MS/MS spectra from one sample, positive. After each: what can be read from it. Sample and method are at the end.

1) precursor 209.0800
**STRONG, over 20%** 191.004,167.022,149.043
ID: Best ion formula, uncertain: C11H13O4+. A better scan would help confirm this. Some main peaks are unassigned, so the spectrum may be mixed. tR 398 s.

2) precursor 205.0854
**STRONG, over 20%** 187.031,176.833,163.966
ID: Best ion formula, uncertain: C12H13O3+. tR 400 s.

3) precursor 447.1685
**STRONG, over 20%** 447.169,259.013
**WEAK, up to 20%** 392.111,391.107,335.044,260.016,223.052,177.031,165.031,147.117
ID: Losses from the precursor: C4H8 to 391.107. By mass alone: 147.117 C11H15+. tR 402 s.

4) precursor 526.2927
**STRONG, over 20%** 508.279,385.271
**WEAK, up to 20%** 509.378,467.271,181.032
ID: [M+H]+ of C30H35N7O2; a weak lead is Almonertinib, C=CC(=O)Nc1cc(Nc2nccc(-c3cn(C4CC4)c4ccccc34)n2)c(OC)cc1N(C)CCN(C)C or something close to it. A better scan would help confirm this. (p = 0.67). tR 404 s.
Peaks:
508.279 C30H34N7O+ (loss of H2O)
Structure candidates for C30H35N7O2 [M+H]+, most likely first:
Almonertinib, C=CC(=O)Nc1cc(Nc2nccc(-c3cn(C4CC4)c4ccccc34)n2)c(OC)cc1N(C)CCN(C)C (18%)
something else (82%)

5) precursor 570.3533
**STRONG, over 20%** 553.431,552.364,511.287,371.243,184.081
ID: Best ion formula, uncertain: C30H53NO7P+. A better scan would help confirm this. Some main peaks are unassigned, so the spectrum may be mixed. tR 406 s.

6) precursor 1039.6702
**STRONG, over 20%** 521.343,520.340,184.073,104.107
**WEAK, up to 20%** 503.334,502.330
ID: Best ion formula, uncertain: C52H101N2O14P2+. Class: Glycerophospholipids. (p = 0.84). tR 407 s.
Peaks:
104.107 C5H14NO+
184.073 C5H15NO4P+

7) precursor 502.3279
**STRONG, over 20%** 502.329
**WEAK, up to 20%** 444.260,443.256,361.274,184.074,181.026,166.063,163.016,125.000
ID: Best ion formula, uncertain: C26H49NO6P+. (p = 0.88). tR 409 s.
Peaks:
125.000 C2H6O4P+
163.016 C5H8O4P+
166.063 C5H13NO3P+
181.026 C5H10O5P+
184.074 C5H15NO4P+
361.274 C23H37O3+
443.256 C23H40O6P+ (loss of C3H9N)
502.329 precursor

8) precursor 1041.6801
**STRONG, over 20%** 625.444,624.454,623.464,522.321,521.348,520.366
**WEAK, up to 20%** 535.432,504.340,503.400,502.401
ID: Best ion formula, uncertain: C52H101N2O14P2+. What was isolated is the M+2 isotope of that ion. tR 410 s.

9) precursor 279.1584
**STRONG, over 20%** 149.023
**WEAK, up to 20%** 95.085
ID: [M+H]+ of C16H22O4; a weak lead is Dibutyl phthalate, CCCCOC(=O)c1ccccc1C(=O)OCCCC or something close to it. Class: Benzene and substituted derivatives. (p = 0.51). tR 412 s.
Peaks:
95.085 C7H11+
149.023 C8H5O3+
Structure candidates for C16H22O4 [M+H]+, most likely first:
Dibutyl phthalate, CCCCOC(=O)c1ccccc1C(=O)OCCCC (51%)
Diisobutyl phthalate, CC(C)COC(=O)c1ccccc1C(=O)OCC(C)C (7%)
MEHP, CCCCC(CC)COC(=O)c1ccccc1C(=O)O (5%)
something else (37%)

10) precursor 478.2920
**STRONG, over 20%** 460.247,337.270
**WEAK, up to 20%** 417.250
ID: Best ion formula, uncertain: C23H45NO7P+. Some main peaks are unassigned, so the spectrum may be mixed. tR 415 s.

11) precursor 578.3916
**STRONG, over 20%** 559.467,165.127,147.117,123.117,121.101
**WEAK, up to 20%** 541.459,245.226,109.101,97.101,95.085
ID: By mass alone: 165.127 C11H17O+, 147.117 C11H15+, 123.117 C9H15+, 121.101 C9H13+, 109.101 C8H13+, 97.101 C7H13+, 95.085 C7H11+. tR 418 s.

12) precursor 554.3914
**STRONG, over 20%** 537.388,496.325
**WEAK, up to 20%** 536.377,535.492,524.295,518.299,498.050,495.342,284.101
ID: Best ion formula, uncertain: C26H57N3O7P+. A better scan would help confirm this. (p = 0.71). tR 433 s.

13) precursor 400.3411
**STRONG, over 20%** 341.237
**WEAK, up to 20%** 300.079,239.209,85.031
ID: Best ion formula, uncertain: C23H46NO4+. Some main peaks are unassigned, so the spectrum may be mixed. tR 437 s.

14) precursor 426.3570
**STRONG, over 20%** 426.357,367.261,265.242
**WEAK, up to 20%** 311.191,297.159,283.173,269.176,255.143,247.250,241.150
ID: The ion is C25H48NO4+. A better scan would help confirm this. tR 441 s.

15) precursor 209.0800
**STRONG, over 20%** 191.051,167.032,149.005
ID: Best ion formula, uncertain: C11H13O4+. A better scan would help confirm this. Some main peaks are unassigned, so the spectrum may be mixed. tR 442 s.

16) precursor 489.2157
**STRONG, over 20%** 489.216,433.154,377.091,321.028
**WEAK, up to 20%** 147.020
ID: Losses from the precursor: C4H8 to 433.154. Tentative formulas, best first: C23H39O7P2+ (97% of fragment height). tR 445 s.

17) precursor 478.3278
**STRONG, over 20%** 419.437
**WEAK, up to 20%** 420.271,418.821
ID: Best ion formula, uncertain: C24H49NO6P+. Some main peaks are unassigned, so the spectrum may be mixed. tR 446 s.

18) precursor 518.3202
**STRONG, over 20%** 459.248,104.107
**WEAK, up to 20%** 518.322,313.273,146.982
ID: Likely the lipid LPC 16:0 (C24H50NO7P, [M+Na]+). (p = 0.73). tR 448 s.
Peaks:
104.107 C5H14NO+
146.982 C2H5NaO4P+
313.273 C19H37O3+
459.248 C21H41NaO7P+ (loss of C3H9N)
518.322 precursor

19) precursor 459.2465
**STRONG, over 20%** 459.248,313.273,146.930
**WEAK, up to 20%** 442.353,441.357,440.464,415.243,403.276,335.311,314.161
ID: Best ion formula, uncertain: C21H41NaO7P+. A better scan would help confirm this. tR 453 s.

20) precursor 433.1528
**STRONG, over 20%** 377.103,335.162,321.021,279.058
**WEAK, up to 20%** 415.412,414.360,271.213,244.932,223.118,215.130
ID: No annotation. tR 455 s.

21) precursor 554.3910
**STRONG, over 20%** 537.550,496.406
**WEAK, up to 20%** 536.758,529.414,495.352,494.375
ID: Best ion formula, uncertain: C26H57N3O7P+. A better scan would help confirm this. tR 457 s.

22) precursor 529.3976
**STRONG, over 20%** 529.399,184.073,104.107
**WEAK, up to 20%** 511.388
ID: Losses from the precursor: H2O to 511.388. By mass alone: 104.107 C5H14NO+. Often a marker: 104.107 (choline); isomers are possible. Tentative formulas, best first: C25H58N2O7P+ (100% of fragment height). tR 458 s.

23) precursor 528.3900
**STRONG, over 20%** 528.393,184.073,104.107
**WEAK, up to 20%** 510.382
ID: Losses from the precursor: H2O to 510.382. By mass alone: 104.107 C5H14NO+. Often a marker: 104.107 (choline); isomers are possible. tR 459 s.

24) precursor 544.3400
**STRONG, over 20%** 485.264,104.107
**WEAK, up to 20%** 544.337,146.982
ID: Likely the lipid LPC 20:4 (C28H50NO7P, [M+H]+). (p = 0.87). tR 461 s.
Peaks:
104.107 C5H14NO+
485.264 C25H42O7P+ (loss of C3H9N)
544.337 precursor

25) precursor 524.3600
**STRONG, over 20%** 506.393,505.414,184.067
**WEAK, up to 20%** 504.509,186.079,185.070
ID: Best ion formula, uncertain: C26H53NO7P+. What was isolated is the M+2 isotope of that ion. tR 463 s.

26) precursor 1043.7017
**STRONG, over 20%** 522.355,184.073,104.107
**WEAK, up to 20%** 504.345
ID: The ion is C52H105N2O14P2+. Class: Glycerophospholipids. (p = 0.99). tR 466 s.
Peaks:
104.107 C5H14NO+
184.073 C5H15NO4P+

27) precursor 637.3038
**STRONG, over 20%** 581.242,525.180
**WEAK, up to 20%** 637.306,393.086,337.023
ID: Best ion formula, uncertain: C33H51O8P2+. Another ion of the same compound would help confirm this. (p = 0.64). tR 468 s.
Peaks:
337.023 C11H15O8P2+
393.086 C15H23O8P2+
525.180 C25H35O8P2+
581.242 C29H43O8P2+ (loss of C4H8)
637.306 precursor

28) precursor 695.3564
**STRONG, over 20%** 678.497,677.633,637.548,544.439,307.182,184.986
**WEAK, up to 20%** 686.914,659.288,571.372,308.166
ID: Best ion formula, uncertain: C35H57N2O8P2+. Another ion of the same compound would help confirm this. Some main peaks are unassigned, so the spectrum may be mixed. tR 468 s.

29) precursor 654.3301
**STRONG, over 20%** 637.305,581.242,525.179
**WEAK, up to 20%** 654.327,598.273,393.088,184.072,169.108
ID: Best ion formula, uncertain: C33H54NO8P2+. (p = 0.58). tR 469 s.
Peaks:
184.072 C5H15NO4P+
525.179 C25H35O8P2+
581.242 C29H43O8P2+ (loss of C4H11N)
637.305 C33H51O8P2+ (loss of NH3)
654.327 precursor
Structure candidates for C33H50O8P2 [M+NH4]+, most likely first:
CC(C)(C)c1ccc(OP2(=O)OCC3(CO2)COP(=O)(Oc2ccc(C(C)(C)C)cc2C(C)(C)C)OC3)c(C(C)(C)C)c1 (33%)
something else (67%)

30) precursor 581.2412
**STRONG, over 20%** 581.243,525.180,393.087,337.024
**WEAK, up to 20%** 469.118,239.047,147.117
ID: Losses from the precursor: C4H8 to 525.180. By mass alone: 147.117 C11H15+. Tentative formulas, best first: C29H43O8P2+ (100% of fragment height). tR 471 s.

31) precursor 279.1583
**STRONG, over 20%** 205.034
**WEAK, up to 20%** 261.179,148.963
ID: The ion is C16H23O4+. A better scan would help confirm this. Some main peaks are unassigned, so the spectrum may be mixed. tR 479 s.

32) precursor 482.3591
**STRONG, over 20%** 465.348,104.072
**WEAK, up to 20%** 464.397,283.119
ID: Best ion formula, uncertain: C24H53NO6P+. tR 498 s.

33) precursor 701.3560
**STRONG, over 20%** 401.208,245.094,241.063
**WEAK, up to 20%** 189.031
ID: Best ion formula, uncertain: C35H59O10P2+. (p = 0.75). tR 505 s.
Peaks:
189.031 C7H10O4P+
241.063 C11H14O4P+
245.094 C11H18O4P+
401.208 C20H34O6P+

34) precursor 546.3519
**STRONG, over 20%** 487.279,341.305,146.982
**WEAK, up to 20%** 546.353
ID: Likely the lipid LPC 18:0 (C26H54NO7P, [M+Na]+). (p = 0.74). tR 519 s.
Peaks:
146.982 C2H5NaO4P+
341.305 C21H41O3+
487.279 C23H45NaO7P+ (loss of C3H9N)
546.353 precursor

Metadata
Species: Homo sapiens
Acquired on: LTQ Velos ETD
Clinical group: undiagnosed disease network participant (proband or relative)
Method: LC-MS/MS lipidomics, positive mode
Material: blood plasma
Project: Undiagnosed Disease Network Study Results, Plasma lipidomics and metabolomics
